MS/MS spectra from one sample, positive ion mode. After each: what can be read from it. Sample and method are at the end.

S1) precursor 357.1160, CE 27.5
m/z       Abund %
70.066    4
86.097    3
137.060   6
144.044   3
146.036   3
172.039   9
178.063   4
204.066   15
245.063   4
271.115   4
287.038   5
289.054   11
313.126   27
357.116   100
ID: Losses from the precursor: CO2 to 313.126, C5H8 to 289.054, C3H2O3 to 271.115. By mass alone: 137.060 C8H9O2+, 86.097 C5H12N+. No formula scored well. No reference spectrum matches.

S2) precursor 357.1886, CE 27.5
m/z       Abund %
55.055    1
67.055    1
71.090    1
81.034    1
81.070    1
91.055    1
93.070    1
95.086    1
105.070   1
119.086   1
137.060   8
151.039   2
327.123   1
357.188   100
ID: By mass alone: 119.086 C9H11+, 105.070 C8H9+, 93.070 C7H9+, 81.070 C6H9+, 67.055 C5H7+. Formula candidates: C16H30NaO7+ (64% of fragment height). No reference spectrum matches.

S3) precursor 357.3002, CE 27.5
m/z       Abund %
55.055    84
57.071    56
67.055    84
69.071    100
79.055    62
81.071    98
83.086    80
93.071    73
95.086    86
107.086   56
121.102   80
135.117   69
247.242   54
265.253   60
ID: Tentatively the lipid MG 18:1 (C21H40O4, [M+H]+). Confidence 0.50.
Peak formulas, by exact mass: m/z 265.253 C18H33O+ loss of C3H8O3 | m/z 247.242 C18H31+ loss of C3H10O4 | m/z 135.117 C10H15+ | m/z 121.102 C9H13+ | m/z 107.086 C8H11+ | m/z 95.086 C7H11+ | m/z 93.071 C7H9+ | m/z 83.086 C6H11+ | m/z 81.071 C6H9+ | m/z 79.055 C6H7+ | m/z 69.071 C5H9+ | m/z 67.055 C5H7+ | m/z 57.071 C4H9+ | m/z 55.055 C4H7+

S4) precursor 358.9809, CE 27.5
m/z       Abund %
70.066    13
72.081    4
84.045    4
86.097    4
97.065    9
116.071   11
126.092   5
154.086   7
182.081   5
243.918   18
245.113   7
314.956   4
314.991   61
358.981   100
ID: Losses from the precursor: CO2 to 314.991. By mass alone: 154.086 C8H12NO2+, 126.092 C7H12NO+, 116.071 C5H10NO2+, 97.065 C6H9O+, 86.097 C5H12N+. Formula candidates: C11H12BrN4O3S+ (63% of fragment height). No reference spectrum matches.

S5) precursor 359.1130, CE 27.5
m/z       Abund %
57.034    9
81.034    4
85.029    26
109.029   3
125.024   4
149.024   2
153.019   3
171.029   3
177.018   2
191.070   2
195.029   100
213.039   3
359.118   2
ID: Tentative composition C19H19O7+. Confidence 0.79.
Peak formulas, by exact mass: m/z 195.029 C9H7O5+ loss of C10H12O2 | m/z 85.029 C4H5O2+ | m/z 81.034 C5H5O+ | m/z 57.034 C3H5O+

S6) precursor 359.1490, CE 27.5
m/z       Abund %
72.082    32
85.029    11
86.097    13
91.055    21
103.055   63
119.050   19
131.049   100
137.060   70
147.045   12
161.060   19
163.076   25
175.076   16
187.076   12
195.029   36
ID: By mass alone: 103.055 C8H7+, 91.055 C7H7+, 85.029 C4H5O2+. No formula scored well. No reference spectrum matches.

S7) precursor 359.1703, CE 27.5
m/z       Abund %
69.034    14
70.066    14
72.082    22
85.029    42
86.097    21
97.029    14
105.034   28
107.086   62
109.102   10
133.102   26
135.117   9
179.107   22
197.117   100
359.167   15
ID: Losses from the precursor: C6H10O5 to 197.117, C6H12O6 to 179.107. By mass alone: 135.117 C10H15+, 133.102 C10H13+, 109.102 C8H13+, 107.086 C8H11+, 97.029 C5H5O2+, 86.097 C5H12N+. No formula scored well. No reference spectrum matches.

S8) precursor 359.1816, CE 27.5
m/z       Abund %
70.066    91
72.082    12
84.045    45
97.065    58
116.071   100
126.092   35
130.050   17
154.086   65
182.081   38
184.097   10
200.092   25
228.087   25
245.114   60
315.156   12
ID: Likely formula C16H26N2O7 ([M+H]+, ion C16H27N2O7+). Confidence 0.84.
Structure candidates for C16H26N2O7 [M+H]+, most likely first: O=C(CCCCCO)NC(CCC(=O)N1CCCC1C(=O)O)C(=O)O (in silico): 13% | something else: 87%
Peak formulas, by exact mass: m/z 315.156 C14H23N2O6+ loss of C2H4O | m/z 245.114 C10H17N2O5+ loss of C6H10O2 | m/z 228.087 C10H14NO5+ loss of C6H13NO2 | m/z 200.092 C9H14NO4+ loss of C7H13NO3 | m/z 184.097 C9H14NO3+ loss of C7H13NO4 | m/z 182.081 C9H12NO3+ loss of C7H15NO4 | m/z 154.086 C8H12NO2+ | m/z 130.050 C5H8NO3+ | m/z 126.092 C7H12NO+ | m/z 116.071 C5H10NO2+ | m/z 97.065 C6H9O+ | m/z 84.045 C4H6NO+ | m/z 72.082 C4H10N+ | m/z 70.066 C4H8N+

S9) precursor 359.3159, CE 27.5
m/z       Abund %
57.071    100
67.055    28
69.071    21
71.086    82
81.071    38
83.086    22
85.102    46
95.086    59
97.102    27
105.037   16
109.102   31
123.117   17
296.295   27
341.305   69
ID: Probably MG 18:0, C21H42O4, as [M+H]+. Confidence 0.74.
Peak formulas, by exact mass: m/z 341.305 C21H41O3+ loss of H2O | m/z 123.117 C9H15+ | m/z 109.102 C8H13+ | m/z 97.102 C7H13+ | m/z 95.086 C7H11+ | m/z 85.102 C6H13+ | m/z 83.086 C6H11+ | m/z 81.071 C6H9+ | m/z 71.086 C5H11+ | m/z 69.071 C5H9+ | m/z 67.055 C5H7+ | m/z 57.071 C4H9+

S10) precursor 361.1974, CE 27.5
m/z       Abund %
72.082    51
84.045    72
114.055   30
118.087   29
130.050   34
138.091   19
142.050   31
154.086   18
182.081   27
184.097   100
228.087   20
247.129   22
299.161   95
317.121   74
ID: Likely formula C16H28N2O7 ([M+H]+, ion C16H29N2O7+). Confidence 0.81.
Peak formulas, by exact mass: m/z 299.161 C14H23N2O5+ loss of C2H6O2 | m/z 247.129 C10H19N2O5+ loss of C6H10O2 | m/z 228.087 C10H14NO5+ loss of C6H15NO2 | m/z 184.097 C9H14NO3+ loss of C7H15NO4 | m/z 182.081 C9H12NO3+ loss of C7H17NO4 | m/z 154.086 C8H12NO2+ | m/z 142.050 C6H8NO3+ | m/z 138.091 C8H12NO+ | m/z 130.050 C5H8NO3+ | m/z 118.087 C5H12NO2+ | m/z 114.055 C5H8NO2+ | m/z 84.045 C4H6NO+ | m/z 72.082 C4H10N+

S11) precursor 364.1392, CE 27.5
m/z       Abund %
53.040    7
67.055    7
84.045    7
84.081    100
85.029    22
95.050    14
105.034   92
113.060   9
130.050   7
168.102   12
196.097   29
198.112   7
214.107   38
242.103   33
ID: Likely formula C18H21NO7 ([M+H]+, ion C18H22NO7+). Confidence 0.88.
Peak formulas, by exact mass: m/z 242.103 C11H16NO5+ loss of C7H6O2 | m/z 214.107 C10H16NO4+ loss of C8H6O3 | m/z 198.112 C10H16NO3+ loss of C8H6O4 | m/z 196.097 C10H14NO3+ loss of C8H8O4 | m/z 168.102 C9H14NO2+ loss of C9H8O5 | m/z 130.050 C5H8NO3+ | m/z 113.060 C6H9O2+ | m/z 105.034 C7H5O+ | m/z 95.050 C6H7O+ | m/z 85.029 C4H5O2+ | m/z 84.081 C5H10N+ | m/z 84.045 C4H6NO+ | m/z 67.055 C5H7+ | m/z 53.040 C4H5+

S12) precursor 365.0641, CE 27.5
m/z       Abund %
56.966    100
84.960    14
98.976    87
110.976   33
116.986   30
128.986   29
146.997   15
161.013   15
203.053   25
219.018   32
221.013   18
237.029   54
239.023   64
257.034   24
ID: Likely calcium adduct ion: CaC11H19NO10+. Confidence 0.67.

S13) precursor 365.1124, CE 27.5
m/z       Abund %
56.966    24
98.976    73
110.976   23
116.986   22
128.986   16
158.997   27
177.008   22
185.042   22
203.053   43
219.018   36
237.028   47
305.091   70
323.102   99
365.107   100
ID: Likely calcium adduct ion: CaC13H25O9+. Confidence 0.72.

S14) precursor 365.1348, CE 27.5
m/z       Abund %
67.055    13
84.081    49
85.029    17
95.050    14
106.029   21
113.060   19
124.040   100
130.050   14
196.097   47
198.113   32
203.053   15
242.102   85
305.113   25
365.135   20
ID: Tentative composition C17H21N2O7+. Confidence 0.59.
Peak formulas, by exact mass: m/z 365.135 C17H21N2O7+ (precursor) | m/z 305.113 C15H17N2O5+ loss of C2H4O2 | m/z 242.102 C11H16NO5+ loss of C6H5NO2 | m/z 198.113 C10H16NO3+ loss of C7H5NO4 | m/z 196.097 C10H14NO3+ loss of C7H7NO4 | m/z 130.050 C5H8NO3+ | m/z 124.040 C6H6NO2+ | m/z 113.060 C6H9O2+ | m/z 106.029 C6H4NO+ | m/z 95.050 C6H7O+ | m/z 85.029 C4H5O2+ | m/z 84.081 C5H10N+ | m/z 67.055 C5H7+

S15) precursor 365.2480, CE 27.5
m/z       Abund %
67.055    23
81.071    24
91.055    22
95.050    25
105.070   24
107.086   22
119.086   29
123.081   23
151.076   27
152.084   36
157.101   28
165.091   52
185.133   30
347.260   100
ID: The ion is C25H33O2+. Confidence 1.00.
Peak formulas, by exact mass: m/z 185.133 C14H17+ loss of C11H16O2 | m/z 165.091 C10H13O2+ | m/z 157.101 C12H13+ | m/z 152.084 C9H12O2+• | m/z 151.076 C9H11O2+ | m/z 123.081 C8H11O+ | m/z 119.086 C9H11+ | m/z 107.086 C8H11+ | m/z 105.070 C8H9+ | m/z 95.050 C6H7O+ | m/z 91.055 C7H7+ | m/z 81.071 C6H9+ | m/z 67.055 C5H7+

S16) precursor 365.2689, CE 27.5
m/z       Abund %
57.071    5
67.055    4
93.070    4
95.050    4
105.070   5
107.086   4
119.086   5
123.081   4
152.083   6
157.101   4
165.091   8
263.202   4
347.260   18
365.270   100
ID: Likely formula C22H36O4 ([M+H]+, ion C22H37O4+). Confidence 0.97.
Peak formulas, by exact mass: m/z 365.270 C22H37O4+ (precursor) | m/z 263.202 C17H27O2+ loss of C5H10O2 | m/z 165.091 C10H13O2+ | m/z 157.101 C12H13+ | m/z 152.083 C9H12O2+• | m/z 123.081 C8H11O+ | m/z 119.086 C9H11+ | m/z 107.086 C8H11+ | m/z 105.070 C8H9+ | m/z 95.050 C6H7O+ | m/z 93.070 C7H9+ | m/z 67.055 C5H7+ | m/z 57.071 C4H9+

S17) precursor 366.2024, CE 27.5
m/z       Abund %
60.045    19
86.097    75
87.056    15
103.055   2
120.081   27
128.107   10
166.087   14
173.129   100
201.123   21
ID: [M+H]+ of C18H27N3O5; a weak lead is Ser-Leu-Phe, CC(C)CC(NC(=O)C(N)CO)C(=O)NC(Cc1ccccc1)C(=O)O or something close to it. Confidence 0.53.
Structure candidates for C18H27N3O5 [M+H]+, most likely first: Ser-Leu-Phe, CC(C)CC(NC(=O)C(N)CO)C(=O)NC(Cc1ccccc1)C(=O)O: 26% | Ser-Ile-Phe, CCC(C)C(NC(=O)C(N)CO)C(=O)NC(Cc1ccccc1)C(=O)O: 7% | something else: 67%
Peak formulas, by exact mass: m/z 201.123 C9H17N2O3+ loss of C9H11NO2 | m/z 173.129 C8H17N2O2+ loss of C10H11NO3 | m/z 166.087 C9H12NO2+ | m/z 128.107 C7H14NO+ | m/z 120.081 C8H10N+ | m/z 87.056 C3H7N2O+ | m/z 86.097 C5H12N+ | m/z 60.045 C2H6NO+

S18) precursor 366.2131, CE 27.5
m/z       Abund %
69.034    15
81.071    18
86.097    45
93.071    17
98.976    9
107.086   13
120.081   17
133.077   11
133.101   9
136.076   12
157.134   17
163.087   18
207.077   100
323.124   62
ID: The ion is C16H32NO8+. Some main peaks are unassigned, so the spectrum may be mixed.

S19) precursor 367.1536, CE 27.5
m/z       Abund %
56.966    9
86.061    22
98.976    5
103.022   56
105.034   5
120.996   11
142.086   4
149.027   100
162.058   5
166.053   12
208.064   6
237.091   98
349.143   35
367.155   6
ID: Losses from the precursor: H2O to 349.143. Formula candidates: C14H27N2O7S+ (79% of fragment height). Top candidate: [M+H]+ of C14H26N2O7S. Assuming C14H27N2O7S+: main product ions: 349.143 C14H25N2O6S+, 237.091 C8H17N2O4S+, 208.064 C7H14NO4S+, 166.053 C5H12NO3S+, 162.058 C6H12NO2S+, 149.027 C5H9O3S+, 142.086 C7H12NO2+, 120.996 C3H5O3S+, 105.034 C7H5O+, 103.022 C4H7OS+, 86.061 C4H8NO+. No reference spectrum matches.

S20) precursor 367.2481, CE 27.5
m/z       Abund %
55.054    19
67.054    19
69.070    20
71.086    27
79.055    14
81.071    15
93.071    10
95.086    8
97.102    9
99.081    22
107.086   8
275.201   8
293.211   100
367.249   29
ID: Tentative composition C21H35O5+. Confidence 0.85.
Peak formulas, by exact mass: m/z 367.249 C21H35O5+ (precursor) | m/z 293.211 C18H29O3+ loss of C3H6O2 | m/z 275.201 C18H27O2+ loss of C3H8O3 | m/z 107.086 C8H11+ | m/z 99.081 C6H11O+ | m/z 97.102 C7H13+ | m/z 95.086 C7H11+ | m/z 93.071 C7H9+ | m/z 81.071 C6H9+ | m/z 79.055 C6H7+ | m/z 71.086 C5H11+ | m/z 69.070 C5H9+ | m/z 67.054 C5H7+ | m/z 55.054 C4H7+

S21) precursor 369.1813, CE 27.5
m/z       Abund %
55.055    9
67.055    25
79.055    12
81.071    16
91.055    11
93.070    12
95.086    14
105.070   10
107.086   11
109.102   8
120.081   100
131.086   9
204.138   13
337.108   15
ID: Likely formula C21H24N2O4 ([M+H]+, ion C21H25N2O4+). Likely class: Carboxylic acids and derivatives. Confidence 0.83.
Peak formulas, by exact mass: m/z 204.138 C13H18NO+ loss of C8H7NO3 | m/z 131.086 C10H11+ | m/z 120.081 C8H10N+ | m/z 109.102 C8H13+ | m/z 107.086 C8H11+ | m/z 105.070 C8H9+ | m/z 95.086 C7H11+ | m/z 93.070 C7H9+ | m/z 91.055 C7H7+ | m/z 81.071 C6H9+ | m/z 79.055 C6H7+ | m/z 67.055 C5H7+ | m/z 55.055 C4H7+

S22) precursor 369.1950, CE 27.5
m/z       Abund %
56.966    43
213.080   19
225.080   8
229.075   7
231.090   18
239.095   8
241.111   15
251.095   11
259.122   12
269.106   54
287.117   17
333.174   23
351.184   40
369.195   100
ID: Likely calcium adduct ion: CaC18H33O5+. Confidence 0.58.

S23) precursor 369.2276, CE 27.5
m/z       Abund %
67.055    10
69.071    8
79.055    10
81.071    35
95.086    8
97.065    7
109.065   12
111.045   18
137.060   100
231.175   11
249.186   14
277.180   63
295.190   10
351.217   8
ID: Likely formula C20H32O6 ([M+H]+, ion C20H33O6+). Confidence 0.81.
Peak formulas, by exact mass: m/z 351.217 C20H31O5+ loss of H2O | m/z 295.190 C17H27O4+ loss of C3H6O2 | m/z 277.180 C17H25O3+ loss of C3H8O3 | m/z 249.186 C16H25O2+ loss of C4H8O4 | m/z 231.175 C16H23O+ loss of C4H10O5 | m/z 137.060 C8H9O2+ | m/z 111.045 C6H7O2+ | m/z 109.065 C7H9O+ | m/z 97.065 C6H9O+ | m/z 95.086 C7H11+ | m/z 81.071 C6H9+ | m/z 79.055 C6H7+ | m/z 69.071 C5H9+ | m/z 67.055 C5H7+

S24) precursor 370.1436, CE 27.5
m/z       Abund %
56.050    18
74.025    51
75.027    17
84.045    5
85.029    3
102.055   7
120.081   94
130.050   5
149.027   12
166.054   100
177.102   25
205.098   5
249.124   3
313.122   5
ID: Tentative composition C16H24N3O5S+. Confidence 0.86.
Peak formulas, by exact mass: m/z 313.122 C14H21N2O4S+ loss of C2H3NO | m/z 205.098 C11H13N2O2+ loss of C5H11NO3S | m/z 177.102 C10H13N2O+ loss of C6H11NO4S | m/z 166.054 C5H12NO3S+ | m/z 149.027 C5H9O3S+ | m/z 130.050 C5H8NO3+ | m/z 120.081 C8H10N+ | m/z 102.055 C4H8NO2+ | m/z 84.045 C4H6NO+ | m/z 74.025 C2H4NO2+ | m/z 56.050 C3H6N+

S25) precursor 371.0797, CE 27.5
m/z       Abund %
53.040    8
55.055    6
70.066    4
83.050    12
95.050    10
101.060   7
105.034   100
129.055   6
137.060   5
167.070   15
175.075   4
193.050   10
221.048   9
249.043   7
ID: Tentative composition C19H16ClN2O4+. Confidence 0.54.
Peak formulas, by exact mass: m/z 249.043 C12H10ClN2O2+ loss of C7H6O2 | m/z 221.048 C11H10ClN2O+ loss of C8H6O3 | m/z 193.050 C10H9O4+ loss of C9H7ClN2 | m/z 175.075 C11H11O2+ loss of C8H5ClN2O2 | m/z 167.070 C9H11O3+ | m/z 137.060 C8H9O2+ | m/z 129.055 C6H9O3+ | m/z 105.034 C7H5O+ | m/z 101.060 C5H9O2+ | m/z 95.050 C6H7O+ | m/z 83.050 C5H7O+ | m/z 70.066 C4H8N+ | m/z 55.055 C4H7+ | m/z 53.040 C4H5+

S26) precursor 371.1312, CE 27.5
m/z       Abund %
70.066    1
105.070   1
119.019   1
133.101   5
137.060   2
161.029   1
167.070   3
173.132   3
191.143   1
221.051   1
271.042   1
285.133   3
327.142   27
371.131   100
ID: Losses from the precursor: CO2 to 327.142. By mass alone: 173.132 C13H17+, 133.101 C10H13+, 105.070 C8H9+. No formula scored well. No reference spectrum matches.

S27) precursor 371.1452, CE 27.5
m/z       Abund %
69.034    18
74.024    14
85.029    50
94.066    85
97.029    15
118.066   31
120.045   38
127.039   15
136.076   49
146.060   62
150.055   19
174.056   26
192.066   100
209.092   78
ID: [M+H]+ of C16H22N2O8; best candidate, uncertain: NC(CC(=O)c1ccccc1NC1OC(CO)C(O)C(O)C1O)C(=O)O. Likely class: Organooxygen compounds. Confidence 0.61.
Structure candidates for C16H22N2O8 [M+H]+, most likely first: NC(CC(=O)c1ccccc1NC1OC(CO)C(O)C(O)C1O)C(=O)O: 61% | something else: 39%
Peak formulas, by exact mass: m/z 209.092 C10H13N2O3+ loss of C6H10O5 | m/z 192.066 C10H10NO3+ loss of C6H13NO5 | m/z 174.056 C10H8NO2+ loss of C6H15NO6 | m/z 150.055 C8H8NO2+ | m/z 146.060 C9H8NO+ | m/z 136.076 C8H10NO+ | m/z 127.039 C6H7O3+ | m/z 120.045 C7H6NO+ | m/z 118.066 C8H8N+ | m/z 97.029 C5H5O2+ | m/z 94.066 C6H8N+ | m/z 85.029 C4H5O2+ | m/z 74.024 C2H4NO2+ | m/z 69.034 C4H5O+

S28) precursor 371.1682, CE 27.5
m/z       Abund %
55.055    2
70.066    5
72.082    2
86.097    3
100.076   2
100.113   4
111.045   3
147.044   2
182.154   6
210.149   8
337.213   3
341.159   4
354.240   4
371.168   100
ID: Losses from the precursor: CH2O to 341.159. By mass alone: 111.045 C6H7O2+, 100.113 C6H14N+, 100.076 C5H10NO+, 86.097 C5H12N+. No formula scored well. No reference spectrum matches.

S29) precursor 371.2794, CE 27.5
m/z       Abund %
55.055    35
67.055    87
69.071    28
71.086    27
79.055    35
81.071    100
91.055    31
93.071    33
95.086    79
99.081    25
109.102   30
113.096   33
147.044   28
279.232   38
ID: Likely formula C21H38O5 ([M+H]+, ion C21H39O5+). Confidence 0.72.
Peak formulas, by exact mass: m/z 279.232 C18H31O2+ loss of C3H8O3 | m/z 147.044 C9H7O2+ | m/z 113.096 C7H13O+ | m/z 109.102 C8H13+ | m/z 99.081 C6H11O+ | m/z 95.086 C7H11+ | m/z 93.071 C7H9+ | m/z 91.055 C7H7+ | m/z 81.071 C6H9+ | m/z 79.055 C6H7+ | m/z 71.086 C5H11+ | m/z 69.071 C5H9+ | m/z 67.055 C5H7+ | m/z 55.055 C4H7+

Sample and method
Organism listed for the study: Juncus setchuensis
MS platform: Q Exactive
Dataset: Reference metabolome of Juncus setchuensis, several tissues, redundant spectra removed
